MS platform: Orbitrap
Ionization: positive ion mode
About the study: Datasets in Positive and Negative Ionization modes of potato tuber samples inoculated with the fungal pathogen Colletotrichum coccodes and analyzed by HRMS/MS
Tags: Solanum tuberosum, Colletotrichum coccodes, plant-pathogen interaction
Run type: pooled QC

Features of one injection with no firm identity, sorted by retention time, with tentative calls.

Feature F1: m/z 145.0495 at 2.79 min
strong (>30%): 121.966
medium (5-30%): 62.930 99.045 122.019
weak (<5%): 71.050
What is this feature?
The ion is C6H9O4+. Much of the strong signal is not assigned to this ion.

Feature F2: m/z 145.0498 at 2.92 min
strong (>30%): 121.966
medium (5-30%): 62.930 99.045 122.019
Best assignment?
The ion is C6H9O4+. Much of the strong signal is not assigned to this ion.

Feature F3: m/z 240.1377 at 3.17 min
strong (>30%): 91.055 [C7H7+] 212.143 [C15H18N+ (CO lost)] 240.138 [precursor]
medium (5-30%): 95.086 [C7H11+] 98.061 [C5H8NO+] 105.070 [C8H9+] 106.065 [C7H8N+] 134.059 [C8H8NO+] 149.084 [C9H11NO+•] 155.085 [C12H11+ (C4H7NO lost)] 195.116 197.131 208.074 223.111 [C16H15O+ (NH3 lost)]
Best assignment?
Ion formula probably C16H18NO+. Estimated probability 0.78.

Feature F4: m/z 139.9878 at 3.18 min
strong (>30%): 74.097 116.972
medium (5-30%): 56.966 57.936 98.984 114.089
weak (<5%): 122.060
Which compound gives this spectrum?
Likely inorganic or metal-containing ion. This scan alone may not settle the call. Estimated probability 0.78.

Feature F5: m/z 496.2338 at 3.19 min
strong (>30%): 240.138 [C16H18NO+]
medium (5-30%): 91.055 [C7H7+] 95.086 [C7H11+] 105.071 [C8H9+] 106.066 [C7H8N+] 119.086 [C9H11+] 120.081 [C8H10N+] 135.081 [C9H11O+] 147.080 [C10H11O+] 149.084 155.086 [C12H11+] 171.081 [C12H11O+] 195.117 [C15H15+] 197.132 [C15H17+] 212.144 [C15H18N+] 247.148 [C19H19+] 264.138 [C18H18NO+] 289.145 [C17H21O4+] 290.155 [C20H20NO+] 398.212 [C27H28NO2+ (CH6O5 lost)] 416.222 [C27H30NO3+ (CH4O4 lost)]
weak (<5%): 153.070 [C12H9+]
Best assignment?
[M+H]+ of C28H33NO7; probably Cytochalasine, CC1CC=CC2C3OC3(C)C(C)C3C(Cc4ccccc4)NC(=O)C23OC(=O)OC=CC(C)(O)C1=O or a near isomer. Estimated probability 0.83.
Possible structures for C28H33NO7 [M+H]+ (probability): CC1=C(C)C2C(Cc3ccccc3)NC(=O)C23OC(=O)OC=CC(C)(O)C(=O)C(C)CC=CC3C1O 22%; Cytochalasine, CC1CC=CC2C3OC3(C)C(C)C3C(Cc4ccccc4)NC(=O)C23OC(=O)OC=CC(C)(O)C1=O 13%; other 65%

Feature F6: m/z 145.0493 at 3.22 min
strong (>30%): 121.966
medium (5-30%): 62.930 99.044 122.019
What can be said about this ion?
The ion is C6H9O4+. Much of the strong signal is not assigned to this ion.

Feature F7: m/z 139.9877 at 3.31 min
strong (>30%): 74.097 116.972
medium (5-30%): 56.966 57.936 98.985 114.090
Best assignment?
Likely inorganic or metal-containing ion. This scan alone may not settle the call. Estimated probability 0.78.

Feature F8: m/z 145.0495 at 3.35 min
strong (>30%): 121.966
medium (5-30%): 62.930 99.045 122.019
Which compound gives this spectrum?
The ion is C6H9O4+. May be an in-source fragment. Much of the strong signal is not assigned to this ion.

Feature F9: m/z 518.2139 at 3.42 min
strong (>30%): 474.225 [C27H33NNaO5+ (CO2 lost)] 518.214 [precursor]
medium (5-30%): 365.159 383.171 [C20H26NNaO5+•] 428.218 430.197 456.212
weak (<5%): 240.100 [C13H15NNaO2+] 268.131 [C15H19NNaO2+] 347.148
Which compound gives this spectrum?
Likely formula C28H33NO7 ([M+Na]+, ion C28H33NNaO7+). Class: Cytochalasans. Estimated probability 1.00.
Possible structures for C28H33NO7 [M+Na]+ (probability): Cytochalasine, CC1CC=CC2C3OC3(C)C(C)C3C(Cc4ccccc4)NC(=O)C23OC(=O)OC=CC(C)(O)C1=O 30%; CC1=C2C(Cc3ccccc3)NC(=O)C23OC(=O)OC=CC(C)(O)C(=O)C(C)CC=CC3C(O)C1C 24%; other 46%

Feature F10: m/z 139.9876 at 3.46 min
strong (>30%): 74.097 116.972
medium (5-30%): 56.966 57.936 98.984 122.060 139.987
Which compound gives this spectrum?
Likely inorganic or metal-containing ion. Estimated probability 0.80.

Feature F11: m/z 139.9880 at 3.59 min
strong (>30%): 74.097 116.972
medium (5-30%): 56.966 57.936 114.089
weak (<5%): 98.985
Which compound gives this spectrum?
Likely inorganic or metal-containing ion. This scan alone may not settle the call. Estimated probability 0.78.

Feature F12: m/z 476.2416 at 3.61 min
strong (>30%): 476.240 [precursor]
medium (5-30%): 212.068 [C11H11NNaO2+] 287.162 [C16H24NaO3+] 432.215 [C25H31NNaO4+ (C2H4O lost)]
weak (<5%): 139.177
Annotation?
Ion formula probably C27H35NNaO5+. Another ion of the same compound would help confirm this. Estimated probability 0.73.

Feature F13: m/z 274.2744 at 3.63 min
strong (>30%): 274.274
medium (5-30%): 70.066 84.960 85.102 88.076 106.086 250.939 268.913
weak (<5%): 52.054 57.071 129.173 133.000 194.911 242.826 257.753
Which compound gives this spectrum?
The ion is C16H36NO2+.

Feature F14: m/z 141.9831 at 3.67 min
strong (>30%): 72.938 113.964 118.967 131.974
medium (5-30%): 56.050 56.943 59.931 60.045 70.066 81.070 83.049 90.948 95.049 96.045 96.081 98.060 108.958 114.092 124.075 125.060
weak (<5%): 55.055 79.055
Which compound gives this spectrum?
Probably not a sample metabolite as such: chromium adduct ion, CrC2H6N2O2+. Estimated probability 0.71.

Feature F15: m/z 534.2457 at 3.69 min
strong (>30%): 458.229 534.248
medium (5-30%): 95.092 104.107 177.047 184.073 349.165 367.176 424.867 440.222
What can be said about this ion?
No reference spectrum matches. Ranked ion formulas (unconfirmed): C24H41NO10P+, score 0.22. Small ions: 104.107 C5H14NO+.
